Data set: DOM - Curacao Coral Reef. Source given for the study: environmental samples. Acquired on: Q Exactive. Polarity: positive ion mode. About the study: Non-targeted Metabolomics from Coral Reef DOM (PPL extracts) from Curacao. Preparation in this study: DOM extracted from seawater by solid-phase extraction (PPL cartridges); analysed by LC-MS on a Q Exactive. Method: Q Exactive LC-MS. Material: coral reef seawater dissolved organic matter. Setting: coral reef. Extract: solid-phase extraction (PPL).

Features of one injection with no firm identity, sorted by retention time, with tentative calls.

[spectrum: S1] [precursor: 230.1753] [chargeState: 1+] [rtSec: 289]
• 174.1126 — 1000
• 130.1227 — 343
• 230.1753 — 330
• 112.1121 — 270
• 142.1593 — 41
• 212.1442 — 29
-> [M+H]+ of C12H23NO3, probably Icaridin, CCC(C)OC(=O)N1CCCCC1CCO. Likely class: Piperidines. Confidence 0.81.
Fragment ions: 112.1121: C7H14N+ | 130.1227: C7H16NO+ from *N1CCCCC1CCO | 142.1593: C9H20N+ | 174.1126: C8H16NO3+ from *OC(=O)N1CCCCC1CCO | 230.1753: precursor
Possible structures for C12H23NO3 [M+H]+ (probability): Icaridin, CCC(C)OC(=O)N1CCCCC1CCO, p=0.81 | something else, p=0.19

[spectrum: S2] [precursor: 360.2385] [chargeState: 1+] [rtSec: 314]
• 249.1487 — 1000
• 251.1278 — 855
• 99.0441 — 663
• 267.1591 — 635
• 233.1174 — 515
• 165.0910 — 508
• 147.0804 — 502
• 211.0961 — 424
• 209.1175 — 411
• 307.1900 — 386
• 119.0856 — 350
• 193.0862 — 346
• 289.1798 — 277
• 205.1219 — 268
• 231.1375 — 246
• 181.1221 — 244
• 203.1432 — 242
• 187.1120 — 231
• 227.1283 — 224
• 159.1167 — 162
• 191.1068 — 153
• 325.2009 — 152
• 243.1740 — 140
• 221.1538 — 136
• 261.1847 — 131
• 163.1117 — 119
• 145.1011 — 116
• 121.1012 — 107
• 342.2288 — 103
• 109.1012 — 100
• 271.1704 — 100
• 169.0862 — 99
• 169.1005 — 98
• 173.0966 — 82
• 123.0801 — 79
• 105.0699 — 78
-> Likely formula C18H30O6 ([M+NH4]+, ion C18H34NO6+). Confidence 0.88.
Fragment ions: 99.0441: C5H7O2+ | 105.0699: C8H9+ | 109.1012: C8H13+ | 119.0856: C9H11+ | 121.1012: C9H13+ | 123.0801: C8H11O+ | 145.1011: C11H13+ | 147.0804: C10H11O+ | 159.1167: C12H15+ | 163.1117: C11H15O+ | 165.0910: C10H13O2+ | 169.0862: C9H13O3+ | 169.1005: C13H13+ | 173.0966: C12H13O+ | 181.1221: C11H17O2+ | 187.1120: C13H15O+ | 191.1068: C12H15O2+ | 193.0862: C11H13O3+ | 227.1283: C12H19O4+ | 231.1375: C15H19O2+ | 243.1740: C17H23O+ | 249.1487: C15H21O3+ | 261.1847: C17H25O2+ | 267.1591: C15H23O4+ | 289.1798: C18H25O3+ | 307.1900: C18H27O4+ | 325.2009: C18H29O5+

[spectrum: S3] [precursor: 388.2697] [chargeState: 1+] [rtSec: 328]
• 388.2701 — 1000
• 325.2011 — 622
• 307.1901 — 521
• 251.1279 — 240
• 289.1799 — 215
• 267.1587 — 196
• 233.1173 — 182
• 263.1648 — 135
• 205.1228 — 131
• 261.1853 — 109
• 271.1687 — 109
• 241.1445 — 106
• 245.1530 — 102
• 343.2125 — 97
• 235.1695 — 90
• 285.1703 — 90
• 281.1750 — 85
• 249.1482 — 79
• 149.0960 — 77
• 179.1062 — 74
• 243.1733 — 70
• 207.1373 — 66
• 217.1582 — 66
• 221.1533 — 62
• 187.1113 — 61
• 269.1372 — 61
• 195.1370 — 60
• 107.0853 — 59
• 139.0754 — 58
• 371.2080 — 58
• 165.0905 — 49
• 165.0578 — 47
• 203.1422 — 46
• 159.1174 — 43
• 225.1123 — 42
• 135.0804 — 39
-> Best ion formula, uncertain: C20H38NO6+. Confidence 0.52.
Fragment ions: 107.0853: C8H11+ | 135.0804: C9H11O+ | 139.0754: C8H11O2+ | 149.0960: C10H13O+ | 159.1174: C12H15+ | 165.0905: C10H13O2+ | 179.1062: C11H15O2+ | 187.1113: C13H15O+ | 195.1370: C12H19O2+ | 203.1422: C14H19O+ | 205.1228: C13H17O2+ | 207.1373: C13H19O2+ | 243.1733: C17H23O+ | 261.1853: C17H25O2+ | 271.1687: C18H23O2+ | 285.1703: C15H25O5+ | 289.1799: C18H25O3+ | 307.1901: C18H27O4+ | 325.2011: C18H29O5+ | 343.2125: C18H31O6+ | 388.2701: precursor

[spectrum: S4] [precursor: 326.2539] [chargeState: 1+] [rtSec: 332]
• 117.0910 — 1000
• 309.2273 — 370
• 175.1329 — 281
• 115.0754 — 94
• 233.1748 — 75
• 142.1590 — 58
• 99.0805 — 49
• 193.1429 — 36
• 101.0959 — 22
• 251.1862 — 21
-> Tentatively PPG (5), CC(O)COC(C)COC(C)COC(C)COC(C)CO or a related isomer (C15H32O6, [M+NH4]+). Likely class: Organooxygen compounds. Confidence 0.57.
Fragment ions: 99.0805: C6H11O+ | 115.0754: C6H11O2+ | 117.0910: C6H13O2+ | 175.1329: C9H19O3+ | 233.1748: C12H25O4+ | 309.2273: C15H33O6+
Possible structures for C15H32O6 [M+NH4]+ (probability): PPG (5), CC(O)COC(C)COC(C)COC(C)COC(C)CO, p=0.33 | OCCCOCCCOCCCOCCCOCCCO, p=0.22 | CC(O)COCC(C)OCC(C)OCC(C)OCC(C)O (in silico), p=0.06 | CC(O)COC(C)COCC(C)OCC(C)OCC(C)O, p=0.04 | CC(O)COCC(C)OC(C)COCC(C)OC(C)CO, p=0.03 | something else, p=0.32

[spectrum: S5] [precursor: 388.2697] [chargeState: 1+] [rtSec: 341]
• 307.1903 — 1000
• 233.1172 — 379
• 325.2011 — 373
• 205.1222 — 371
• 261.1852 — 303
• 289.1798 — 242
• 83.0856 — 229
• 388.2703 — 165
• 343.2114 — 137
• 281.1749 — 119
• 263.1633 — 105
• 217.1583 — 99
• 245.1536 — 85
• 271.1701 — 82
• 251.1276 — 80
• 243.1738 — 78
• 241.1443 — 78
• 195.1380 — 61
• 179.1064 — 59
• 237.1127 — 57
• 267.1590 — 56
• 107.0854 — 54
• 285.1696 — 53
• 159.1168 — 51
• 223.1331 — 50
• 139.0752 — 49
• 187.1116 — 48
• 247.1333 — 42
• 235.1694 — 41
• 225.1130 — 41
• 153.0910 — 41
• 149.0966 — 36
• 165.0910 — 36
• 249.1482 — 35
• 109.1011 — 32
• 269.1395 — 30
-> Best ion formula, uncertain: C20H38NO6+. Confidence 0.52.
Fragment ions: 83.0856: C6H11+ | 107.0854: C8H11+ | 139.0752: C8H11O2+ | 153.0910: C9H13O2+ | 159.1168: C12H15+ | 179.1064: C11H15O2+ | 187.1116: C13H15O+ | 195.1380: C12H19O2+ | 205.1222: C13H17O2+ | 241.1443: C13H21O4+ | 243.1738: C17H23O+ | 261.1852: C17H25O2+ | 271.1701: C18H23O2+ | 285.1696: C15H25O5+ | 289.1798: C18H25O3+ | 307.1903: C18H27O4+ | 325.2011: C18H29O5+ | 343.2114: C18H31O6+ | 388.2703: precursor

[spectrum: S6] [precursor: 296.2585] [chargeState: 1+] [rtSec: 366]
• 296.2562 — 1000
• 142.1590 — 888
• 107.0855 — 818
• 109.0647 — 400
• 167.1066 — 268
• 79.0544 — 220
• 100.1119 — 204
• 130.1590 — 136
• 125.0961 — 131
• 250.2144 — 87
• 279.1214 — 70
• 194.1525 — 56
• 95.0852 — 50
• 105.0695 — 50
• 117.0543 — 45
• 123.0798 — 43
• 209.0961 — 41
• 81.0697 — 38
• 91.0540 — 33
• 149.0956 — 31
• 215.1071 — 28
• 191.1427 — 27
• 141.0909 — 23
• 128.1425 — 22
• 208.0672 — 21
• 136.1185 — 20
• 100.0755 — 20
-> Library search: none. Formula candidates: C18H34NO2+ (78% of fragment height). Under C18H34NO2+: assigned ions: 167.1066 C10H15O2+, 142.1590 C9H20N+, 130.1590 C8H20N+, 125.0961 C8H13O+, 123.0798 C8H11O+, 109.0647 C7H9O+, 107.0855 C8H11+, 105.0695 C8H9+, 100.1119 C6H14N+, 95.0852 C7H11+, 81.0697 C6H9+, 79.0544 C6H7+.

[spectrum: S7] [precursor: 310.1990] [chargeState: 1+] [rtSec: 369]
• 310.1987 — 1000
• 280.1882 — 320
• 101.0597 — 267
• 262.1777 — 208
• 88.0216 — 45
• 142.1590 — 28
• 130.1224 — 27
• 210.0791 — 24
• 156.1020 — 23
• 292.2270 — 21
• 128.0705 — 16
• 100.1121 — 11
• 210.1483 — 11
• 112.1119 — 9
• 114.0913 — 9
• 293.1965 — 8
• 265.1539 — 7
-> Best ion formula, uncertain: C15H29NNaO4+. Confidence 0.55.
Fragment ions: 101.0597: C5H9O2+ | 128.0705: C6H10NO2+ | 130.1224: C7H16NO+ | 142.1590: C9H20N+ | 156.1020: C8H14NO2+ | 262.1777: C14H25NNaO2+ | 280.1882: C14H27NNaO3+ | 310.1987: precursor

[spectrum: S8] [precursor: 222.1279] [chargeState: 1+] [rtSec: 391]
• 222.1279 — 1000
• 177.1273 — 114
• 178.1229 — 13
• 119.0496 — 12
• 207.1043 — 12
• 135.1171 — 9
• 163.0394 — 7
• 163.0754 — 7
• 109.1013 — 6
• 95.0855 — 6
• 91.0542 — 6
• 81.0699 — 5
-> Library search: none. Formula: undetermined. Fragments with one fitting formula: 91.0542 C7H7+.

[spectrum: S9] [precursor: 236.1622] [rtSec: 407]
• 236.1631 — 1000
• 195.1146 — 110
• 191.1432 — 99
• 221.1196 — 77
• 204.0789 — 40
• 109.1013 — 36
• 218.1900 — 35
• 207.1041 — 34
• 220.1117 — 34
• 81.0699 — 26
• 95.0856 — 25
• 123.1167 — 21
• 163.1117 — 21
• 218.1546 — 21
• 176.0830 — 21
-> The ion is C12H23NNaO2+. Another ion of the same compound would help confirm this.

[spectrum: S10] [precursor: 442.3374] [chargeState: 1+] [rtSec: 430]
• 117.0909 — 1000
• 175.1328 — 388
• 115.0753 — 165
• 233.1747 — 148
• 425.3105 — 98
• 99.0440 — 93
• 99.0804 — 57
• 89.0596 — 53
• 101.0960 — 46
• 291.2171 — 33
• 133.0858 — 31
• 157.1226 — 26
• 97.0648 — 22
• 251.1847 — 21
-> [M+NH4]+ of C21H44O8, probably PPG (7), CC(O)COC(C)COC(C)COC(C)COC(C)COC(C)COC(C)CO. Likely class: Organooxygen compounds. Confidence 0.76.
Fragment ions: 89.0596: C4H9O2+ from *COC(C)CO | 99.0440: C5H7O2+ | 99.0804: C6H11O+ | 101.0960: C6H13O+ | 115.0753: C6H11O2+ | 117.0909: C6H13O2+ | 175.1328: C9H19O3+ | 233.1747: C12H25O4+ | 425.3105: C21H45O8+
Possible structures for C21H44O8 [M+NH4]+ (probability): PPG (7), CC(O)COC(C)COC(C)COC(C)COC(C)COC(C)COC(C)CO, p=0.76 | CC(O)COCC(C)OCC(C)OCC(C)OCC(C)OCC(C)OCC(C)O, p=0.04 | something else, p=0.20

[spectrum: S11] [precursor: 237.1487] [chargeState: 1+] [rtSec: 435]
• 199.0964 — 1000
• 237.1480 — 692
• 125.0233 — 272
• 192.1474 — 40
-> The ion is C14H21O3+. A better scan would help confirm this.

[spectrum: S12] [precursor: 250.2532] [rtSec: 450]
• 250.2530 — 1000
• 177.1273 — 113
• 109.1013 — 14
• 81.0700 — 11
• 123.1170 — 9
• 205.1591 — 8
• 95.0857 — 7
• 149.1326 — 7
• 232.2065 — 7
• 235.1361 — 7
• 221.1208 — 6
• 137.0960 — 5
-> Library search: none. Formula: undetermined. Fragments with one fitting formula: 149.1326 C11H17+, 123.1170 C9H15+, 109.1013 C8H13+, 95.0857 C7H11+, 81.0700 C6H9+.

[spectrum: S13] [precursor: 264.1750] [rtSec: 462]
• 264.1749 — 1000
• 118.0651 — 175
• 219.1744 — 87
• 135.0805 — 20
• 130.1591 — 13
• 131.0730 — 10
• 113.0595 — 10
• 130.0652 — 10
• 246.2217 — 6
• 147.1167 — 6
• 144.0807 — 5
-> Best ion formula, uncertain: C19H22N+. Confidence 0.68.
Fragment ions: 118.0651: C8H8N+ | 130.0652: C9H8N+ | 264.1749: precursor
Possible structures for C19H21N [M+H]+ (probability): 3-(5-phenylpentyl)-1H-indole, c1ccc(CCCCCc2c[nH]c3ccccc23)cc1, p=0.35 | something else, p=0.65

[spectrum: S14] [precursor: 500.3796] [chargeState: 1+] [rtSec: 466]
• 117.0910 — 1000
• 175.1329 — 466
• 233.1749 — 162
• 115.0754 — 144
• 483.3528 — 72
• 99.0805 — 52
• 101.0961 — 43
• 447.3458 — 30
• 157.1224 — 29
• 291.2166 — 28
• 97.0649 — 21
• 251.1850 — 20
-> [M+NH4]+ of C24H50O9, probably PPG (8), CC(O)COC(C)COC(C)COC(C)COC(C)COC(C)COC(C)COC(C)CO. Likely class: Organooxygen compounds. Confidence 0.77.
Fragment ions: 99.0805: C6H11O+ | 101.0961: C6H13O+ | 115.0754: C6H11O2+ | 117.0910: C6H13O2+ | 175.1329: C9H19O3+ | 233.1749: C12H25O4+ | 483.3528: C24H51O9+
Possible structures for C24H50O9 [M+NH4]+ (probability): PPG (8), CC(O)COC(C)COC(C)COC(C)COC(C)COC(C)COC(C)COC(C)CO, p=0.77 | OCCCOCCCOCCCOCCCOCCCOCCCOCCCOCCCO, p=0.05 | CC(O)COC(C)COC(C)COC(C)COCC(C)OCC(C)OCC(C)OCC(C)O, p=0.04 | something else, p=0.14

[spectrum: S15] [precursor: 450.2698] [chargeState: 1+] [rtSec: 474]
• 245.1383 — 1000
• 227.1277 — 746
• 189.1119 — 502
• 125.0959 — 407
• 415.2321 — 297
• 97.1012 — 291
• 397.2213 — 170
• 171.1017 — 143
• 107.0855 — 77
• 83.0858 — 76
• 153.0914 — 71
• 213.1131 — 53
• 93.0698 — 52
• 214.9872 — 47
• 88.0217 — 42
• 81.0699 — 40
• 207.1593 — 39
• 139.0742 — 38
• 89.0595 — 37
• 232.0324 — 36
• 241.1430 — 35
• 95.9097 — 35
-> Best ion formula, uncertain: C21H40NO9+.
Fragment ions: 81.0699: C6H9+ | 83.0858: C6H11+ | 93.0698: C7H9+ | 97.1012: C7H13+ | 107.0855: C8H11+ | 125.0959: C8H13O+ | 153.0914: C9H13O2+ | 171.1017: C9H15O3+ | 189.1119: C9H17O4+ | 213.1131: C11H17O4+ | 227.1277: C12H19O4+ | 245.1383: C12H21O5+ | 397.2213: C21H33O7+ | 415.2321: C21H35O8+

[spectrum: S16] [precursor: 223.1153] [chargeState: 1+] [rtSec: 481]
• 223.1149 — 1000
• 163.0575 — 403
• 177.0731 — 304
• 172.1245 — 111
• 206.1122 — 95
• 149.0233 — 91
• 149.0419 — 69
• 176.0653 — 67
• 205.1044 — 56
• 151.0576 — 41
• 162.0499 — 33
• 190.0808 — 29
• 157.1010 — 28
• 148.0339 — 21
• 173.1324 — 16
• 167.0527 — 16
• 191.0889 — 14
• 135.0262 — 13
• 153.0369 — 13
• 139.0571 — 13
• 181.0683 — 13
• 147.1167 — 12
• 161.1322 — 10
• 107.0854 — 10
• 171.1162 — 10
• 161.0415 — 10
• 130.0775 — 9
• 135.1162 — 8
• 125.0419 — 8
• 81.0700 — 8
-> Likely formula C13H18OS ([M+H]+, ion C13H19OS+). Likely class: Thiophenols. Confidence 0.89.
Fragment ions: 149.0419: C9H9S+ | 151.0576: C9H11S+ | 157.1010: C12H13+ | 163.0575: C10H11S+ | 172.1245: C13H16+• | 176.0653: C11H12S+• | 177.0731: C11H13S+ | 205.1044: C13H17S+ | 206.1122: C13H18S+• | 223.1149: precursor
